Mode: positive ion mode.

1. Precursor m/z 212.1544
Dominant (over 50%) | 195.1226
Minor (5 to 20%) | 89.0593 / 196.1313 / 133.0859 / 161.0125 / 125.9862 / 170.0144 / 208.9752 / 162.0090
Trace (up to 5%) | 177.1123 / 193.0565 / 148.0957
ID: Not annotated. RT 1.1 min.

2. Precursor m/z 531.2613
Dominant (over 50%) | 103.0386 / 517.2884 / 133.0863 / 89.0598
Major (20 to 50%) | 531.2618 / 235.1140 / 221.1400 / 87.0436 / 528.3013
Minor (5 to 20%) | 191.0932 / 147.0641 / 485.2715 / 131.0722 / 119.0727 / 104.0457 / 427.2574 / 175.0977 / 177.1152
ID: Fragments with one fitting formula: 103.0386 C4H7O3+, 89.0598 C4H9O2+, 87.0436 C4H7O2+. Often a marker: 89.0598 (polyethylene glycol unit); isomers are possible. RT 2.9 min.

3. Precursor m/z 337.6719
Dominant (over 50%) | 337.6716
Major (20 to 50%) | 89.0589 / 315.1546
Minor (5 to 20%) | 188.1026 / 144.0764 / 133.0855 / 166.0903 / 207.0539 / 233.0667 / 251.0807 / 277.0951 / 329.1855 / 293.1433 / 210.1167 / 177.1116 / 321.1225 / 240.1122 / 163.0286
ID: Unknown. RT 3.1 min.

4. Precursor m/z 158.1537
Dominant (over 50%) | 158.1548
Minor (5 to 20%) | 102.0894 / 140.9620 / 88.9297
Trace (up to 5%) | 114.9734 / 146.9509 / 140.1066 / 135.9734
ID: The ion is C9H20NO+. This scan alone may not settle the call. RT 4.4 min.

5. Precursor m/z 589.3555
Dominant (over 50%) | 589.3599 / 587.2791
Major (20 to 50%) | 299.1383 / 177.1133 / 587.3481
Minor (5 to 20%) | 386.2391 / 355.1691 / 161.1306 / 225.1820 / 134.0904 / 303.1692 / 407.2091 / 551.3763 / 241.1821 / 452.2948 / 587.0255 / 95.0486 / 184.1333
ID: Fragments with one fitting formula: 95.0486 C6H7O+. RT 4.8 min.

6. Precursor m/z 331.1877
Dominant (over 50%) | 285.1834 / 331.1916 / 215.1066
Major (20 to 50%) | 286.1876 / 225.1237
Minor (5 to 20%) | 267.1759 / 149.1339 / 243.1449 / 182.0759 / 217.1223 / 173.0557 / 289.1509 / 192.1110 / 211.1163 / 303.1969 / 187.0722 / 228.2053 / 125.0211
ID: Fragments with one fitting formula: 173.0557 C6H9N2O4+. RT 5.5 min.

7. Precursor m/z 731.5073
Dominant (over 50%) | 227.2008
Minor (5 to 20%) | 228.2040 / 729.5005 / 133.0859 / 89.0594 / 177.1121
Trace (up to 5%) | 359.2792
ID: Ranked ion formulas (unconfirmed): C36H76O12P+ 0.40; C41H72NaO9+ 0.34; C43H71O9+ 0.13. Fragments with one fitting formula: 89.0594 C4H9O2+. RT 6.2 min.

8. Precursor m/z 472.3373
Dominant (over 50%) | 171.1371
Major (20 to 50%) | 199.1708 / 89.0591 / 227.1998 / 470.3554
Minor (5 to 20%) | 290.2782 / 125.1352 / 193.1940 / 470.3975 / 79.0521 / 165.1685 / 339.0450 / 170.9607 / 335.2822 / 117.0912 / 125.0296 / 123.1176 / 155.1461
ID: Fragments with one fitting formula: 171.1371 C10H19O2+, 117.0912 C6H13O2+, 89.0591 C4H9O2+. Often a marker: 89.0591 (polyethylene glycol unit); isomers are possible. RT 7.8 min.

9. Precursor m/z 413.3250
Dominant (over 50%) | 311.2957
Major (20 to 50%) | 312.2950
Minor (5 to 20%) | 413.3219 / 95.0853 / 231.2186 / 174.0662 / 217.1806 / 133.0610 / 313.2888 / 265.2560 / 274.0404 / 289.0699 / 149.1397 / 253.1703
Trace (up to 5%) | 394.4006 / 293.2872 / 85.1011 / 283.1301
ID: Fragments with one fitting formula: 149.1397 C5H17N4O+, 95.0853 C7H11+. RT 8.1 min.

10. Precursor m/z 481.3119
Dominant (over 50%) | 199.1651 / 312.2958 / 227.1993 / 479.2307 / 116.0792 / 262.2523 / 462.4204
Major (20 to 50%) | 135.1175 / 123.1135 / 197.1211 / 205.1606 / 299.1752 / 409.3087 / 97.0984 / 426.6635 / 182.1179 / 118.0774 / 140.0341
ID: Fragments with one fitting formula: 140.0341 C6H6NO3+. RT 8.4 min.

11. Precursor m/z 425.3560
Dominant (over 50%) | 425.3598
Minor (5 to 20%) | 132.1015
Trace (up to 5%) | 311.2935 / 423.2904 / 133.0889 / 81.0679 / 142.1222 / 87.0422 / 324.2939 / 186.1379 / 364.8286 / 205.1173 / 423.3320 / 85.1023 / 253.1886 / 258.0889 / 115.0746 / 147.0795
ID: Fragments with one fitting formula: 142.1222 C8H16NO+, 132.1015 C6H14NO2+, 115.0746 C6H11O2+. RT 8.5 min.

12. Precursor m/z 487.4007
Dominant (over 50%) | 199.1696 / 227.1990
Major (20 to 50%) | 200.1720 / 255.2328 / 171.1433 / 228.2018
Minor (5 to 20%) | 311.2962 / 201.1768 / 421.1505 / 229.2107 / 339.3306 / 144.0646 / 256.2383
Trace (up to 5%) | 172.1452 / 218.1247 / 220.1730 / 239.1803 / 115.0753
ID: Ion formula probably C28H55O6+. This scan alone may not settle the call. RT 8.8 min.

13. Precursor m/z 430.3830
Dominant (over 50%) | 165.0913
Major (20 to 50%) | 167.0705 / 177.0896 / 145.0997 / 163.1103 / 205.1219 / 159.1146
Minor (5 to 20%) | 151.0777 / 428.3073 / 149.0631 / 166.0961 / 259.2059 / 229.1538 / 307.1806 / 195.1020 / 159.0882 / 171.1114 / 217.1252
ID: Fragments with one fitting formula: 167.0705 C9H11O3+. RT 9.3 min.

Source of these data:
Organism: Homo sapiens
MS platform: maXis impact HD
Extract: 90% ethanol-water
Method: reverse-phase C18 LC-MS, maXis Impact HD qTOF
Material: stool (fecal swab)
Title: American Gut Phase 1 - Metabolomics
